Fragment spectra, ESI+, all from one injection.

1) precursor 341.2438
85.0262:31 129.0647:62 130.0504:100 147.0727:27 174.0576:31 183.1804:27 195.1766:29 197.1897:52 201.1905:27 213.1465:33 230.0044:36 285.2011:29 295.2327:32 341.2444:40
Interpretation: The ion is C18H33N2O4+. Eluted at 307 s.

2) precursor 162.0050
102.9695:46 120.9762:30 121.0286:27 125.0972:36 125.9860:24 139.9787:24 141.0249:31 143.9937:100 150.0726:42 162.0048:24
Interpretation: Losses from the precursor: H2O to 143.9937. Eluted at 105 s.

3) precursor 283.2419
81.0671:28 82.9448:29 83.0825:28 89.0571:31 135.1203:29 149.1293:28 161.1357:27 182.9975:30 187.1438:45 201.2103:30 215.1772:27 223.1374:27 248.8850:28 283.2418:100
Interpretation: Losses from the precursor: C5H8 to 215.1772. Eluted at 264 s.

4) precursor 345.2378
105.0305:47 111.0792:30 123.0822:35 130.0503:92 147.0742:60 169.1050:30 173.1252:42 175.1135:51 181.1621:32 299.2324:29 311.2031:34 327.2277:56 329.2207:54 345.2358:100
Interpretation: Ion formula probably C17H33N2O5+. Eluted at 264 s.

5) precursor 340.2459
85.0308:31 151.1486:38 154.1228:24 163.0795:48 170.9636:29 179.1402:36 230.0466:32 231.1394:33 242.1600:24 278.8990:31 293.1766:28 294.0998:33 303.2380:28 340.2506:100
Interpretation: By mass alone: 151.1486 C11H19+. Eluted at 271 s.

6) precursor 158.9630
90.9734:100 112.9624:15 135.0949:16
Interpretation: Ion formula probably C8O2P+. Confidence 0.68. Eluted at 315 s.

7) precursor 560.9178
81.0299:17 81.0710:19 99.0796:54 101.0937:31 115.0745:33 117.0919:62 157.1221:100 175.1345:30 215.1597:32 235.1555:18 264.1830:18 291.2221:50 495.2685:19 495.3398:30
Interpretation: By mass alone: 117.0919 C6H13O2+, 81.0710 C6H9+. Eluted at 504 s.

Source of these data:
Species: Homo sapiens
Instrument: maXis
Sample: time: week 9; clinical group: healthy; treatment: personal products resumed; material: skin swab, Armpit; method: C18 positive ESI, maXis Q-TOF
Data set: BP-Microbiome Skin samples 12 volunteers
